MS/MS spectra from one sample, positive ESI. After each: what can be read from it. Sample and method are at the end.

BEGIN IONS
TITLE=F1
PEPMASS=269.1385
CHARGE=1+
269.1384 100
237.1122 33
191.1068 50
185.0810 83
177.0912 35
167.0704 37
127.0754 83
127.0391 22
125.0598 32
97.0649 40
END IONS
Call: The ion is C14H21O5+. This scan alone may not settle the call. Retention 6.7 min.
Annotated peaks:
- 97.0649 C6H9O+ (C8H12O4 lost)
- 125.0598 C7H9O2+ (C7H12O3 lost)
- 127.0391 C6H7O3+ (C8H14O2 lost)
- 127.0754 C7H11O2+ (C7H10O3 lost)
- 167.0704 C9H11O3+ (C5H10O2 lost)
- 177.0912 C11H13O2+ (C3H8O3 lost)
- 185.0810 C9H13O4+ (C5H8O lost)
- 191.1068 C12H15O2+ (C2H6O3 lost)
- 237.1122 C13H17O4+ (CH4O lost)
- 269.1384 C14H21O5+ (precursor)

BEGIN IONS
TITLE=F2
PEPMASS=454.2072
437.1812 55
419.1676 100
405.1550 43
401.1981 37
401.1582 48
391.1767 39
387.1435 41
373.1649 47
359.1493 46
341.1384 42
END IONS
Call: C22H32NO9+; most likely C22H28O9 as [M+NH4]+. No structure assigned. Retention 6.3 min.
Annotated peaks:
- 341.1384 C20H21O5+ (C2H11NO4 lost)
- 359.1493 C20H23O6+ (C2H9NO3 lost)
- 373.1649 C21H25O6+ (CH7NO3 lost)
- 387.1435 C21H23O7+ (CH9NO2 lost)
- 405.1550 C21H25O8+ (CH7NO lost)
- 437.1812 C22H29O9+ (NH3 lost)

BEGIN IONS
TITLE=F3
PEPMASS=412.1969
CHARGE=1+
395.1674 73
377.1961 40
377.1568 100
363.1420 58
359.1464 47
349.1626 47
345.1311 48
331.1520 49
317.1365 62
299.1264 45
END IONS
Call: Tentative composition C20H30NO8+. Another ion of the same compound would help confirm this. Retention 6.7 min.

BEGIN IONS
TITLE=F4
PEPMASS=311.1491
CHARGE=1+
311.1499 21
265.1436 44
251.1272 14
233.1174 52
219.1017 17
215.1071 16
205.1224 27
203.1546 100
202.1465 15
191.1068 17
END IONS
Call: C16H23O6+; most likely C16H22O6 as [M+H]+. No structure assigned. Retention 6.7 min.
Annotated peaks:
- 191.1068 C12H15O2+ (C4H8O4 lost)
- 205.1224 C13H17O2+ (C3H6O4 lost)
- 215.1071 C14H15O2+ (C2H8O4 lost)
- 219.1017 C13H15O3+ (C3H8O3 lost)
- 233.1174 C14H17O3+ (C2H6O3 lost)
- 251.1272 C14H19O4+ (C2H4O2 lost)
- 265.1436 C15H21O4+ (CH2O2 lost)
- 311.1499 C16H23O6+ (precursor)

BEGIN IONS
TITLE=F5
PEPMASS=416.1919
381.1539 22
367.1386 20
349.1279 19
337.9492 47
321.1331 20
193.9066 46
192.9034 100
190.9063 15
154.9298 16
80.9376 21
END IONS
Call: C19H30NO9+; most likely C19H26O9 as [M+NH4]+. No structure assigned. Much of the strong signal is not assigned to this ion. Retention 6.4 min.

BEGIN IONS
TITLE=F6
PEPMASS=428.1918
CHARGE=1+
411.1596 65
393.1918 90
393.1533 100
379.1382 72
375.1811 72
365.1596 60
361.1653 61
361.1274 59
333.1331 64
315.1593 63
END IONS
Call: C20H30NO9+; most likely C20H26O9 as [M+NH4]+. No structure assigned. Retention 6.6 min.
Annotated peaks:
- 315.1593 C19H23O4+ (CH7NO5 lost)
- 333.1331 C18H21O6+ (C2H9NO3 lost)
- 361.1274 C19H21O7+ (CH9NO2 lost)
- 365.1596 C19H25O7+ (CH5NO2 lost)
- 379.1382 C19H23O8+ (CH7NO lost)

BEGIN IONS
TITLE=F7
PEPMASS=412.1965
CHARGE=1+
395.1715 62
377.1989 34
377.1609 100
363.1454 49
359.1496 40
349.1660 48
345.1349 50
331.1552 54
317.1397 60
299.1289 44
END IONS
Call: C20H30NO8+; most likely C20H26O8 as [M+NH4]+. No structure assigned. Retention 6.6 min.

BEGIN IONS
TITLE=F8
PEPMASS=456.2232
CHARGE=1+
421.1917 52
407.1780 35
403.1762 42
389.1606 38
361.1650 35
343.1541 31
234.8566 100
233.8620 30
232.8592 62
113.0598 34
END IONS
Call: The ion is C22H34NO9+. Much of the strong signal is not assigned to this ion. Retention 6.5 min.

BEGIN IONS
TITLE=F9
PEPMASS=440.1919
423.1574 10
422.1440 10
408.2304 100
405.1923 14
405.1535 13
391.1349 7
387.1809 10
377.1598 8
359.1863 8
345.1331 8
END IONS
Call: C21H30NO9+; most likely C21H26O9 as [M+NH4]+. No structure assigned. Much of the strong signal is not assigned to this ion. Retention 6.4 min.

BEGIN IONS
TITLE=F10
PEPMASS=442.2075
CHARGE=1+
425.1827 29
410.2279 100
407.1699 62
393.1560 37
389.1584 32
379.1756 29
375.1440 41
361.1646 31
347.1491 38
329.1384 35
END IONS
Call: C21H32NO9+; most likely C21H28O9 as [M+NH4]+. No structure assigned. Retention 6.4 min.
Annotated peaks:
- 329.1384 C19H21O5+ (C2H11NO4 lost)
- 347.1491 C19H23O6+ (C2H9NO3 lost)
- 361.1646 C20H25O6+ (CH7NO3 lost)
- 375.1440 C20H23O7+ (CH9NO2 lost)
- 379.1756 C20H27O7+ (CH5NO2 lost)
- 407.1699 C21H27O8+ (H2O + NH3 lost)

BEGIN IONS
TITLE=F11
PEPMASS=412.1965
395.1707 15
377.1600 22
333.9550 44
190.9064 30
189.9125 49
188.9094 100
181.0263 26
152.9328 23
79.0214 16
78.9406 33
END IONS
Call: C20H30NO8+; most likely C20H26O8 as [M+NH4]+. No structure assigned. Much of the strong signal is not assigned to this ion. Retention 6.4 min.

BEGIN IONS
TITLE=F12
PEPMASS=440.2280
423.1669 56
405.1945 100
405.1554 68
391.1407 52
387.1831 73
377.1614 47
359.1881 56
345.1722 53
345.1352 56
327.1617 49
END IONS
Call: The ion is C22H34NO8+. This scan alone may not settle the call. Retention 6.6 min.

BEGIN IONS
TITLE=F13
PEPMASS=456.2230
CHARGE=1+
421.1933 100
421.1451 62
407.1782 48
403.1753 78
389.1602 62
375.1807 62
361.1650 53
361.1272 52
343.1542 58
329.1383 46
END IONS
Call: The ion is C22H34NO9+. Retention 6.3 min.
Annotated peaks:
- 329.1383 C19H21O5+ (C3H13NO4 lost)
- 343.1542 C20H23O5+ (C2H11NO4 lost)
- 361.1650 C20H25O6+ (C2H9NO3 lost)
- 375.1807 C21H27O6+ (CH7NO3 lost)
- 389.1602 C21H25O7+ (CH9NO2 lost)
- 403.1753 C22H27O7+ (2 H2O + NH3 lost)

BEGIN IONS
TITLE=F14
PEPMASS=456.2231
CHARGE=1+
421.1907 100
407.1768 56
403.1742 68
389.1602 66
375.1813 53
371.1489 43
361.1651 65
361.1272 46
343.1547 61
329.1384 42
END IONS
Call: C22H34NO9+; most likely C22H30O9 as [M+NH4]+. No structure assigned. Retention 6.6 min.
Annotated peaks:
- 329.1384 C19H21O5+ (C3H13NO4 lost)
- 343.1547 C20H23O5+ (C2H11NO4 lost)
- 361.1651 C20H25O6+ (C2H9NO3 lost)
- 371.1489 C21H23O6+ (CH11NO3 lost)
- 375.1813 C21H27O6+ (CH7NO3 lost)
- 389.1602 C21H25O7+ (CH9NO2 lost)
- 403.1742 C22H27O7+ (2 H2O + NH3 lost)

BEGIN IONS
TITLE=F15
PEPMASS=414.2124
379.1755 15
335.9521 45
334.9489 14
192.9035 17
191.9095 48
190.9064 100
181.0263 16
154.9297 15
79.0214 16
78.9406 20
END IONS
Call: C20H32NO8+; most likely C20H28O8 as [M+NH4]+. No structure assigned. Much of the strong signal is not assigned to this ion. Retention 6.4 min.

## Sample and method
Source given for the study: Ocean Environmental Samples
MS platform: Q Exactive
Sample: method: Q Exactive LC-MS
Dataset: 220420 PlumesBlooms EnvMetabOrbi
Accession: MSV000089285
